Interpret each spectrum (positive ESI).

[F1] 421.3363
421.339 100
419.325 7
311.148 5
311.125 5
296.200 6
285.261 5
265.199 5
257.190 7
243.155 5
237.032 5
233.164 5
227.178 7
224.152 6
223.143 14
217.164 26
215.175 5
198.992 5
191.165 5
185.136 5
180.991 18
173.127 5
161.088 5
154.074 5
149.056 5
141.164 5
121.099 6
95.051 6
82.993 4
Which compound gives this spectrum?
By mass alone: 141.164 C10H21+. Formula: undetermined. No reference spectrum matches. Retention time: 8.6 min.

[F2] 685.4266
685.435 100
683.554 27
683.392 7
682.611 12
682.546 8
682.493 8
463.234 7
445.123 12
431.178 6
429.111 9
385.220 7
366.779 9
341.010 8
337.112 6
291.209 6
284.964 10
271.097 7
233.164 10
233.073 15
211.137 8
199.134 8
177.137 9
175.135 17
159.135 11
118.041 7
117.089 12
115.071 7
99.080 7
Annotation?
Best ion formula, uncertain: C42H63NaO4P+. Another ion of the same compound would help confirm this. Retention time: 8.6 min.

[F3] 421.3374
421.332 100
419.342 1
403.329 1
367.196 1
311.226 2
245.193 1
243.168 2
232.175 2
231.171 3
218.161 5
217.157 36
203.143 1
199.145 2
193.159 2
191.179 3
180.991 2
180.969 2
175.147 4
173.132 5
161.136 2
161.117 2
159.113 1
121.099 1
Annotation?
Formula candidates: C25H45N2O3+ 0.45. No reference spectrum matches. Retention time: 8.7 min.

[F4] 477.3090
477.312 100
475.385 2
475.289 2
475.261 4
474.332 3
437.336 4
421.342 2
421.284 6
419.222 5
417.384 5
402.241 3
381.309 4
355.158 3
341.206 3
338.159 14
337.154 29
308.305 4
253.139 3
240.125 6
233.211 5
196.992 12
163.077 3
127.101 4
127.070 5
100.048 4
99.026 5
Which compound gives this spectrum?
Best ion formula, uncertain: C26H47NaO4P+. Another ion of the same compound would help confirm this. Retention time: 8.7 min.

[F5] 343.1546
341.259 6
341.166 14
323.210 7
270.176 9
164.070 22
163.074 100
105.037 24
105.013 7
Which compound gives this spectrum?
Tentatively Di(propylene glycol) dibenzoate, CC(COCC(C)OC(=O)c1ccccc1)OC(=O)c1ccccc1 (C20H22O5, [M+H]+). A better scan would help confirm this. Confidence 0.67. Retention time: 8.7 min.
Fragment ions: 163.074 C10H11O2+
Candidates for C20H22O5 [M+H]+, with the chance of each: 0.67 Di(propylene glycol) dibenzoate, CC(COCC(C)OC(=O)c1ccccc1)OC(=O)c1ccccc1; 0.08 3-(3-benzoyloxypropoxy)propyl benzoate, O=C(OCCCOCCCOC(=O)c1ccccc1)c1ccccc1; 0.07 2-(2-benzoyloxypropoxy)propyl benzoate, CC(COC(=O)c1ccccc1)OCC(C)OC(=O)c1ccccc1; 0.18 other

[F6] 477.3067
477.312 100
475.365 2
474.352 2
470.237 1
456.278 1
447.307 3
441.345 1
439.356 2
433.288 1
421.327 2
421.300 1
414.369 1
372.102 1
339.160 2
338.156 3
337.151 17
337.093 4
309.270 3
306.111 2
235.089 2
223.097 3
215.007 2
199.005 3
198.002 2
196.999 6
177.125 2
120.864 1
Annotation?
Best ion formula, uncertain: C26H47NaO4P+. Another ion of the same compound would help confirm this. Retention time: 8.7 min.

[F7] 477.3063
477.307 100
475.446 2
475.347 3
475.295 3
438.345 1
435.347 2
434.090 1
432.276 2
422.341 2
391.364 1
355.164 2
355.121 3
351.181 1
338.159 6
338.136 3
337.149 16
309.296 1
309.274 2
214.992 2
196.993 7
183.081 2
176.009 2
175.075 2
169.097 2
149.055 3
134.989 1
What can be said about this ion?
Best ion formula, uncertain: C26H47NaO4P+. Another ion of the same compound would help confirm this. Retention time: 8.7 min.

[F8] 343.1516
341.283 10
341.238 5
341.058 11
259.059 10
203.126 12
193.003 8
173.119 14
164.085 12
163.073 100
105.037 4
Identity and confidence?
[M+H]+ of C20H22O5, probably Di(propylene glycol) dibenzoate, CC(COCC(C)OC(=O)c1ccccc1)OC(=O)c1ccccc1. Much of the strong signal is not assigned to this ion. Retention time: 8.8 min.

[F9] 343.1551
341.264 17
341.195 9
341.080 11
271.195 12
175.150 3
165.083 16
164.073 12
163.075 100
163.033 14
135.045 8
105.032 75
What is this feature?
Tentatively Di(propylene glycol) dibenzoate, CC(COCC(C)OC(=O)c1ccccc1)OC(=O)c1ccccc1 (C20H22O5, [M+H]+). Confidence 0.51. Retention time: 8.8 min.
Fragment ions: 163.075 C10H11O2+; 135.045 C8H7O2+; 105.032 C7H5O+
Candidates for C20H22O5 [M+H]+, with the chance of each: 0.51 Di(propylene glycol) dibenzoate, CC(COCC(C)OC(=O)c1ccccc1)OC(=O)c1ccccc1; 0.10 2-(2-benzoyloxypropoxy)propyl benzoate, CC(COC(=O)c1ccccc1)OCC(C)OC(=O)c1ccccc1; 0.05 3-(3-benzoyloxypropoxy)propyl benzoate, O=C(OCCCOCCCOC(=O)c1ccccc1)c1ccccc1; 0.34 other

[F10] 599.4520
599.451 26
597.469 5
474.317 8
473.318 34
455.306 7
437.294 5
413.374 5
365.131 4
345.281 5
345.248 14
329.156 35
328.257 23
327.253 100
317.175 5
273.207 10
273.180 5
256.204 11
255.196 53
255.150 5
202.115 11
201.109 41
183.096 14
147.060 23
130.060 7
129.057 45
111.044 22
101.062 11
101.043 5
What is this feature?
Best ion formula, uncertain: C34H63O8+. Another ion of the same compound would help confirm this. Retention time: 8.8 min.

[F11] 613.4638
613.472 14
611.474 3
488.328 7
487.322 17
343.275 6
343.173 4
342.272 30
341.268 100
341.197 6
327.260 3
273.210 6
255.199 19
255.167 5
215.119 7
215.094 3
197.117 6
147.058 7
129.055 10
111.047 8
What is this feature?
Best ion formula, uncertain: C35H65O8+. Another ion of the same compound would help confirm this. Confidence 0.51. Retention time: 9.0 min.
Fragment ions: 613.472 C35H65O8+ (precursor); 487.322 C26H47O8+; 341.268 C20H37O4+; 341.197 C18H29O6+; 197.117 C11H17O3+; 129.055 C6H9O3+

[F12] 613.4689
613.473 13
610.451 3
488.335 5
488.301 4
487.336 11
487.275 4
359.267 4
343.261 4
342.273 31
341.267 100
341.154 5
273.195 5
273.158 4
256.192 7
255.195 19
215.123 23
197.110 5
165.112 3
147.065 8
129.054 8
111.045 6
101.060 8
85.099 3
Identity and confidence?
Best ion formula, uncertain: C35H65O8+. Another ion of the same compound would help confirm this. Confidence 0.54. Retention time: 9.1 min.
Fragment ions: 613.473 C35H65O8+ (precursor); 341.267 C20H37O4+; 255.195 C15H27O3+; 147.065 C6H11O4+; 129.054 C6H9O3+; 111.045 C6H7O2+; 101.060 C5H9O2+

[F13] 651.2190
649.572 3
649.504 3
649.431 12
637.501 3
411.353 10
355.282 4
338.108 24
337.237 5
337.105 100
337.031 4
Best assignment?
Ion formula C36H36NaO10+; adduct and structure open. A better scan would help confirm this. Confidence 0.96. Retention time: 9.1 min.

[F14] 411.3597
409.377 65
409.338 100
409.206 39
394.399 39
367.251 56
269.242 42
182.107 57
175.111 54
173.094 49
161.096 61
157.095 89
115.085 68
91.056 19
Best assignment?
Best ion formula, uncertain: C29H47O+. A better scan would help confirm this. Retention time: 9.2 min.

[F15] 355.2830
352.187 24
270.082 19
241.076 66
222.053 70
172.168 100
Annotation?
Best ion formula, uncertain: C21H39O4+. A better scan would help confirm this. Retention time: 9.2 min.

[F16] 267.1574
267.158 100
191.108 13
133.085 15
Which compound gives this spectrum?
Best ion formula, uncertain: C13H24NaO4+. A better scan would help confirm this. Confidence 0.68. Retention time: 9.3 min.
Fragment ions: 267.158 C13H24NaO4+ (precursor); 133.085 C6H13O3+

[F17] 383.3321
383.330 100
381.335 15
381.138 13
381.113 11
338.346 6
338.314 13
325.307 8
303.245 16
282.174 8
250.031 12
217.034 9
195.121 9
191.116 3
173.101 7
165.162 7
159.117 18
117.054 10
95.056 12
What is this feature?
Mass differences fit CH3NO to 338.314. By mass alone: 117.054 C5H9O3+. Formula: undetermined. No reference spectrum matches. Retention time: 9.3 min.

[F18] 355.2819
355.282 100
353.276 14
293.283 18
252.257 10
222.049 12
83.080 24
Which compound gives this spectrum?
Best ion formula, uncertain: C21H39O4+. A better scan would help confirm this. Retention time: 9.3 min.

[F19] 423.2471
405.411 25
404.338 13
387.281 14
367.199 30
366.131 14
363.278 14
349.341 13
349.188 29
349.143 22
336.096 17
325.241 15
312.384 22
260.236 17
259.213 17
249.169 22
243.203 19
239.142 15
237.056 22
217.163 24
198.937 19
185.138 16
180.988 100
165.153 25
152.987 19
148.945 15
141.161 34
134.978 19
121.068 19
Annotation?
Best ion formula, uncertain: C20H40O7P+. A better scan would help confirm this. Much of the strong signal is not assigned to this ion. Retention time: 9.3 min.

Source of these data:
Source: Homo sapiens
MS platform: maXis
Study design: Skin swabs from human donor bodies decomposing outdoors at three facilities across seasons were profiled by untargeted LC-MS/MS. The study links metabolite changes during decomposition with microbial communities and aims to support postmortem interval prediction.
Material: skin swab
Treatment: decomposition of donor body outdoors
Extract: 80% methanol
Method: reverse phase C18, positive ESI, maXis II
Clinical group: deceased
Dataset: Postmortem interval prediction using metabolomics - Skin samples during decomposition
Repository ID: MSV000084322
